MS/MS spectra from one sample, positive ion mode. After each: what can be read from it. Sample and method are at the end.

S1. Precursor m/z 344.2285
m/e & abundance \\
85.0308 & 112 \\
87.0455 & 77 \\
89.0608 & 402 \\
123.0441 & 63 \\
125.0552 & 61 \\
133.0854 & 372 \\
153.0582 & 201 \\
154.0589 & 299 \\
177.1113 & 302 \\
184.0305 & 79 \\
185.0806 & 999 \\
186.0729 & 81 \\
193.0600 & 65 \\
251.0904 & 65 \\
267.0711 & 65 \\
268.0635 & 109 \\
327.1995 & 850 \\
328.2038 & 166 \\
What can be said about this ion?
Tentative composition C14H34NO8+. A better scan would help confirm this. Observed at 118 s.

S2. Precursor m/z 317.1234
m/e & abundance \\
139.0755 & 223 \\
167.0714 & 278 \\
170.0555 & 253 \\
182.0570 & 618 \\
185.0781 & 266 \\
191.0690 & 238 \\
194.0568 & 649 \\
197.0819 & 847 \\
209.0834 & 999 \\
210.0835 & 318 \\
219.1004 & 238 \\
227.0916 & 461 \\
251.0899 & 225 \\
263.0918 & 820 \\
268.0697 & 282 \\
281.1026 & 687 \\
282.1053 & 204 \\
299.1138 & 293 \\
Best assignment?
The ion is C14H21O8+. A better scan would help confirm this. Observed at 113 s.

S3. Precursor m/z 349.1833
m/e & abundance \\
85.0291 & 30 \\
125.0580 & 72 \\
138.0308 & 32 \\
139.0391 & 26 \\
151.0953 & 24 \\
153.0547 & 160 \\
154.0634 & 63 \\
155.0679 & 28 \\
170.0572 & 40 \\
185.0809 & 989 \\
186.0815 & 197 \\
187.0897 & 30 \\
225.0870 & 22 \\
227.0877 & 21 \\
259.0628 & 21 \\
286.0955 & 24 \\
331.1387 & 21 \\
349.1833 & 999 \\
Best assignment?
Tentatively heptaethylene glycol, OCCOCCOCCOCCOCCOCCOCCO (C14H30O8, [M+Na]+). This ion alone may not settle the call. (p = 0.54). Observed at 118 s.
Peaks: 349.1833 = C14H30NaO8+ (precursor) | 185.0809 = C9H13O4+ | 153.0547 = C8H9O3+ | 125.0580 = C5H10NaO2+

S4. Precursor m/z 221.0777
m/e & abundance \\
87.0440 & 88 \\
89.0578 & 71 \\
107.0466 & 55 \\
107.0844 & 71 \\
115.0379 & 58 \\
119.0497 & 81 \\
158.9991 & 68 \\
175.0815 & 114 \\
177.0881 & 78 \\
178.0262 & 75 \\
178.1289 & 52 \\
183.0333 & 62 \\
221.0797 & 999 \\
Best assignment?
Tentative composition C10H14NaO4+. A better scan would help confirm this. Observed at 107 s.

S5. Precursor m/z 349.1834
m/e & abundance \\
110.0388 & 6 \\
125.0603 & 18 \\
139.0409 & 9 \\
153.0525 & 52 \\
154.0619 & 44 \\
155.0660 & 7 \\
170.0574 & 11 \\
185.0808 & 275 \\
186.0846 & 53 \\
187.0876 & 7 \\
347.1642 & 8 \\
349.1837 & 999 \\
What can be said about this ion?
Tentatively heptaethylene glycol, OCCOCCOCCOCCOCCOCCOCCO (C14H30O8, [M+Na]+). This ion alone may not settle the call. (p = 0.51). Observed at 119 s.
Peaks: 349.1837 = C14H30NaO8+ (precursor) | 185.0808 = C9H13O4+ | 154.0619 = C8H10O3+• | 125.0603 = C7H9O2+

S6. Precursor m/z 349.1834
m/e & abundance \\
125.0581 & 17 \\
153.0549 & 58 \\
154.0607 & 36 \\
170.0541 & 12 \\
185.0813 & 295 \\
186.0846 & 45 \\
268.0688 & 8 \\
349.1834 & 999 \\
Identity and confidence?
Tentatively heptaethylene glycol, OCCOCCOCCOCCOCCOCCOCCO (C14H30O8, [M+Na]+). This ion alone may not settle the call. (p = 0.52). Observed at 120 s.
Peaks: 349.1834 = C14H30NaO8+ (precursor) | 185.0813 = C9H13O4+ | 153.0549 = C8H9O3+ | 125.0581 = C5H10NaO2+

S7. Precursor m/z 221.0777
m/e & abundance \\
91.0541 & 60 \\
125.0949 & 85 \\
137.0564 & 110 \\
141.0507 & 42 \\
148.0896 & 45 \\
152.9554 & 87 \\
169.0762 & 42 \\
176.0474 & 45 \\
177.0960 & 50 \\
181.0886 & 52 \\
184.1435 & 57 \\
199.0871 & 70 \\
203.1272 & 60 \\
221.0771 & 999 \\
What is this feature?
The ion is C10H14NaO4+. This ion alone may not settle the call. Observed at 109 s.

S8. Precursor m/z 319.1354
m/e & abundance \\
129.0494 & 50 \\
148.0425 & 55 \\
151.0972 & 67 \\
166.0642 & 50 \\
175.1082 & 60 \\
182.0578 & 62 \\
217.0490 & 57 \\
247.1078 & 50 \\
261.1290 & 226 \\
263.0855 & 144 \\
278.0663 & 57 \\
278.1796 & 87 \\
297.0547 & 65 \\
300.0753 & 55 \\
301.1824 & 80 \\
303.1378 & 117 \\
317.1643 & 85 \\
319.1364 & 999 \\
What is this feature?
Tentative composition C12H24NaO8+. A better scan would help confirm this. Observed at 105 s.

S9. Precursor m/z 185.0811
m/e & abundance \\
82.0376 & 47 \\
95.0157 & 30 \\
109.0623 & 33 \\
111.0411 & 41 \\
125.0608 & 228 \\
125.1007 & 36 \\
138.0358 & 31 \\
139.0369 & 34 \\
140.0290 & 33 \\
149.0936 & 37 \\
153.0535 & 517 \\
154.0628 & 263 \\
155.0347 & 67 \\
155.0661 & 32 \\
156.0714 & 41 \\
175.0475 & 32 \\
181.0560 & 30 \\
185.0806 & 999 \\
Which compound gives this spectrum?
The ion is C9H13O4+. A better scan would help confirm this. Observed at 121 s.

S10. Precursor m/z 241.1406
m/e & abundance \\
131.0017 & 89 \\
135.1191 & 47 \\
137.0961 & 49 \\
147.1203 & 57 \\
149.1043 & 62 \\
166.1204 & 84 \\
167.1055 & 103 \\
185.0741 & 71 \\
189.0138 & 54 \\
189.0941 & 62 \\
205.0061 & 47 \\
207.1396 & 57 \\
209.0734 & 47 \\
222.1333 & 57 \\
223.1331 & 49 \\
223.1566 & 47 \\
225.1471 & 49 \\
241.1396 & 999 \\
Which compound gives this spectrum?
Tentative composition C11H22NaO4+. A better scan would help confirm this. Observed at 122 s.

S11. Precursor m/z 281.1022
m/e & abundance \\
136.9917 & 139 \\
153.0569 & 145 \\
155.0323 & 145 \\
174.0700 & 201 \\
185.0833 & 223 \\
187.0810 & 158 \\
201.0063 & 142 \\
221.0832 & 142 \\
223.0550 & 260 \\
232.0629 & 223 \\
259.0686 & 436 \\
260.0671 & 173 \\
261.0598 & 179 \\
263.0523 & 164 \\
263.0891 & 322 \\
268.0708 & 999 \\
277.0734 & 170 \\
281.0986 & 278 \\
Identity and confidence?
Tentative composition C14H17O6+. A better scan would help confirm this. Some main peaks are unassigned, so the spectrum may be mixed. Observed at 113 s.

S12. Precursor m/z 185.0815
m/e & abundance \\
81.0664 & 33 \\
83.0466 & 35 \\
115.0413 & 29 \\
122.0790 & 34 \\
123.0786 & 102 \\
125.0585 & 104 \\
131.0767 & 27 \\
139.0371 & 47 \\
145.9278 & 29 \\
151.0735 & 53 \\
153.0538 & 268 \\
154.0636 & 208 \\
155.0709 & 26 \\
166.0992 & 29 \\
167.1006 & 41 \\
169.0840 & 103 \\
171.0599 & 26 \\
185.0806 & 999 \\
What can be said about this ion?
The ion is C9H13O4+. A better scan would help confirm this. Observed at 108 s.

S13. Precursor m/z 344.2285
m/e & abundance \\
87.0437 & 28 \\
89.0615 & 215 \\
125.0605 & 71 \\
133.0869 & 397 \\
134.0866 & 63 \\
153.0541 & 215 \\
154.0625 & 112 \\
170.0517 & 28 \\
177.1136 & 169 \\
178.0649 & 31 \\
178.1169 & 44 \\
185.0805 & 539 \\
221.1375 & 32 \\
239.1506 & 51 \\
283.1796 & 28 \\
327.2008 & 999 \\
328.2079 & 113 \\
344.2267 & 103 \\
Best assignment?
Tentatively heptaethylene glycol, OCCOCCOCCOCCOCCOCCOCCO (C14H30O8, [M+NH4]+). A better scan would help confirm this. (p = 0.54). Observed at 120 s.
Peaks: 344.2267 = C14H34NO8+ (precursor) | 327.2008 = C14H31O8+ loss of NH3 | 185.0805 = C9H13O4+ | 154.0625 = C8H10O3+• | 153.0541 = C8H9O3+ | 125.0605 = C7H9O2+
Ranked candidates for C14H30O8 [M+NH4]+: heptaethylene glycol, OCCOCCOCCOCCOCCOCCOCCO (0.54) | other (0.46)

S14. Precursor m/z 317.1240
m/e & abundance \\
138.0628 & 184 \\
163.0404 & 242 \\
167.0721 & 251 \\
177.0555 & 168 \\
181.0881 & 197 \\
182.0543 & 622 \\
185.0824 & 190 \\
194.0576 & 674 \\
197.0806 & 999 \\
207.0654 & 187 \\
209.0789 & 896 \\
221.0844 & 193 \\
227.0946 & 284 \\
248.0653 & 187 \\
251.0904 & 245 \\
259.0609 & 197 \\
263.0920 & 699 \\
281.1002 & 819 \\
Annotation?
Tentative composition C14H21O8+. Observed at 112 s.

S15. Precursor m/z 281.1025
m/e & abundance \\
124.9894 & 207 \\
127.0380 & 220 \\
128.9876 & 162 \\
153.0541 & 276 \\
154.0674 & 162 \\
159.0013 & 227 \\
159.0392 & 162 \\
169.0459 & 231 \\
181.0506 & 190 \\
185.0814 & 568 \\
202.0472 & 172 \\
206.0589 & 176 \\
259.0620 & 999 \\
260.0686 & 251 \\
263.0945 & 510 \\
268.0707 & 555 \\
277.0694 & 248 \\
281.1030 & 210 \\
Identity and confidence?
The ion is C14H17O6+. A better scan would help confirm this. Some main peaks are unassigned, so the spectrum may be mixed. Observed at 120 s.

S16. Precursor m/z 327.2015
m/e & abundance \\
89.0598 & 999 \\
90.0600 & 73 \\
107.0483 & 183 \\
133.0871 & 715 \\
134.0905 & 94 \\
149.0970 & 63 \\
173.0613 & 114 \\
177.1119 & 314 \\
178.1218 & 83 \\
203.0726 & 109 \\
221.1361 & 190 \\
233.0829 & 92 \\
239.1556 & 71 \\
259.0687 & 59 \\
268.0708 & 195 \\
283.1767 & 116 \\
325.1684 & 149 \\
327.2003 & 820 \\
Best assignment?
C14H30O8, seen as [M+H]+; assigned to heptaethylene glycol, OCCOCCOCCOCCOCCOCCOCCO. Observed at 119 s.

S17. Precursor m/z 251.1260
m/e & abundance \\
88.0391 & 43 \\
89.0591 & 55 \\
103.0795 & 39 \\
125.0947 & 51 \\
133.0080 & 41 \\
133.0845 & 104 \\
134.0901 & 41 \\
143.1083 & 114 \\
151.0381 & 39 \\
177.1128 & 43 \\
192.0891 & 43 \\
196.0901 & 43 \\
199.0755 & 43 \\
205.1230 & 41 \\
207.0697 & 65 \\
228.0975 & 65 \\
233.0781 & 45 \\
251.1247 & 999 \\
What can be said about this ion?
Tentative composition C12H20NaO4+. A better scan would help confirm this. Observed at 105 s.

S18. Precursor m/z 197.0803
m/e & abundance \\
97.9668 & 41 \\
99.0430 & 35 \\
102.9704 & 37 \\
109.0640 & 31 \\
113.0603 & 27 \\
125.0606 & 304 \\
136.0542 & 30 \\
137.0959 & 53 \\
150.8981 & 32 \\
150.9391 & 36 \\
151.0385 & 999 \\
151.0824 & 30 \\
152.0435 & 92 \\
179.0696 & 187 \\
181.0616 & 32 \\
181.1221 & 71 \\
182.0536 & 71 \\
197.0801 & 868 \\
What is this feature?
C10H13O4+; most likely C10H12O4 as [M+H]+. No structure assigned. A better scan would help confirm this. (p = 0.88). Observed at 114 s.
Peaks: 197.0801 = C10H13O4+ (precursor) | 179.0696 = C10H11O3+ loss of H2O | 151.0385 = C8H7O3+ loss of C2H6O | 125.0606 = C7H9O2+ loss of C3H4O2
Ranked candidates for C10H12O4 [M+H]+: beta-Hydroxypropiovanillone, COc1cc(C(=O)CCO)ccc1O (0.28) | Ethyl vanillate, CCOC(=O)c1ccc(O)c(OC)c1 (0.04) | 2,4'-dihydroxy-3'-methoxypropiophenone, COc1cc(C(=O)C(C)O)ccc1O (0.03) | other (0.65)

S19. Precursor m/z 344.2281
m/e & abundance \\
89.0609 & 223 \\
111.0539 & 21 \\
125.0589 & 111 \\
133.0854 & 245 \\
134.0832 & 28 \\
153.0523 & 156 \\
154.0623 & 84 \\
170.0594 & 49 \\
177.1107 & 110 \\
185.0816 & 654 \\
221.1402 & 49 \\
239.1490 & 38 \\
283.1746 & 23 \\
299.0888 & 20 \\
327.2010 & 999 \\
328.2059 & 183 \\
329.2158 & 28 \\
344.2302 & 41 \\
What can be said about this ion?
Likely heptaethylene glycol, OCCOCCOCCOCCOCCOCCOCCO (C14H30O8, [M+NH4]+). Class: Organooxygen compounds. (p = 0.90). Observed at 120 s.
Peaks: 344.2302 = C14H34NO8+ (precursor) | 327.2010 = C14H31O8+ loss of NH3 | 185.0816 = C9H13O4+ | 125.0589 = C7H9O2+
Ranked candidates for C14H30O8 [M+NH4]+: heptaethylene glycol, OCCOCCOCCOCCOCCOCCOCCO (0.90) | other (0.10)

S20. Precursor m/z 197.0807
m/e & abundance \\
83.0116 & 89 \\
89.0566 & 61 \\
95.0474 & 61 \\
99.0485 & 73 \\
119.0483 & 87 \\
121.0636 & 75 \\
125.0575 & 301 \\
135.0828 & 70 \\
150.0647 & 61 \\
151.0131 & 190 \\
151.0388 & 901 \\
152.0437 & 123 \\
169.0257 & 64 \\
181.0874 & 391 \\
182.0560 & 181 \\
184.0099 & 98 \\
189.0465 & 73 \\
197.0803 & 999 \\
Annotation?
C10H13O4+; most likely C10H12O4 as [M+H]+. No structure assigned. Observed at 112 s.

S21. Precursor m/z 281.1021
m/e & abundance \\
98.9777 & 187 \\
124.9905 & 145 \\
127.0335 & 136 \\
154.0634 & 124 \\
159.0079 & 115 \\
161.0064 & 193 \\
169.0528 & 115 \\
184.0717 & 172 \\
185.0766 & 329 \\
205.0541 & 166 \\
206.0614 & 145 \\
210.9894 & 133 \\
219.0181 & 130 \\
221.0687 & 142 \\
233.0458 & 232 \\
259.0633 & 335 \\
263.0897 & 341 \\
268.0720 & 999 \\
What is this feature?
The ion is C14H17O6+. A better scan would help confirm this. Some main peaks are unassigned, so the spectrum may be mixed. Observed at 114 s.

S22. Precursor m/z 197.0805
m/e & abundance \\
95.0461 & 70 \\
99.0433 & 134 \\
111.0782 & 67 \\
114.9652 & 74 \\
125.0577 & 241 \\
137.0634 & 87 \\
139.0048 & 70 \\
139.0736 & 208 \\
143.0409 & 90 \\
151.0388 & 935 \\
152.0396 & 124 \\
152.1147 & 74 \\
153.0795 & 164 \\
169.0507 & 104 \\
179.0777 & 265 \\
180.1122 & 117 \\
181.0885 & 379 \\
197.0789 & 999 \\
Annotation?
Neutral losses: C2H6O to 151.0388. Low-mass fragments fit 169.0507 C9H5N4+. Observed at 110 s.

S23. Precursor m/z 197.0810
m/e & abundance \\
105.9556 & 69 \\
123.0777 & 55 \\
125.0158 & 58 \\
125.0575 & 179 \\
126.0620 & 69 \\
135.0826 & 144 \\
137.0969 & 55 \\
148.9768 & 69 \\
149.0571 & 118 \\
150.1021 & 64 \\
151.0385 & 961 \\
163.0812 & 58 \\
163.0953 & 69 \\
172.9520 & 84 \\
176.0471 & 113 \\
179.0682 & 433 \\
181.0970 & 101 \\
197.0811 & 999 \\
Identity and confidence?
C10H13O4+; most likely C10H12O4 as [M+H]+. No structure assigned. Observed at 109 s.

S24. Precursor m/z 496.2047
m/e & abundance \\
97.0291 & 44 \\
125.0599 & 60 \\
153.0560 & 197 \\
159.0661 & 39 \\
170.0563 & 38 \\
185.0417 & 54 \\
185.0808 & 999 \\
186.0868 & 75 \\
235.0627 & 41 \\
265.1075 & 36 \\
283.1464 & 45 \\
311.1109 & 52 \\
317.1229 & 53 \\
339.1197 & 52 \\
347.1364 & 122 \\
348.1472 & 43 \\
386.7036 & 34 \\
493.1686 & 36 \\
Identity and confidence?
C20H34NO13+; most likely C20H30O13 as [M+NH4]+. No structure assigned. A better scan would help confirm this. (p = 0.89). Observed at 104 s.
Peaks: 347.1364 = C18H21NO6+• | 317.1229 = C14H21O8+ | 185.0808 = C9H13O4+ | 125.0599 = C7H9O2+ | 97.0291 = C5H5O2+

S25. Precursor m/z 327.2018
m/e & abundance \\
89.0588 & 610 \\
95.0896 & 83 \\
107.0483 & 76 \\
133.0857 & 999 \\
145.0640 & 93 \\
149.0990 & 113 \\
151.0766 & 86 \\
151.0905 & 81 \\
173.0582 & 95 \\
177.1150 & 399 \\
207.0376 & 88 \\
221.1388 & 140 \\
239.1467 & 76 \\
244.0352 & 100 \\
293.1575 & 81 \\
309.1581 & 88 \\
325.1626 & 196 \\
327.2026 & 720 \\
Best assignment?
Likely heptaethylene glycol, OCCOCCOCCOCCOCCOCCOCCO (C14H30O8, [M+H]+). Class: Organooxygen compounds. (p = 0.75). Observed at 119 s.
Peaks: 327.2026 = C14H31O8+ (precursor) | 221.1388 = C10H21O5+ | 145.0640 = C10H9O+ | 107.0483 = C7H7O+ | 89.0588 = C4H9O2+
Ranked candidates for C14H30O8 [M+H]+: heptaethylene glycol, OCCOCCOCCOCCOCCOCCOCCO (0.75) | other (0.25)
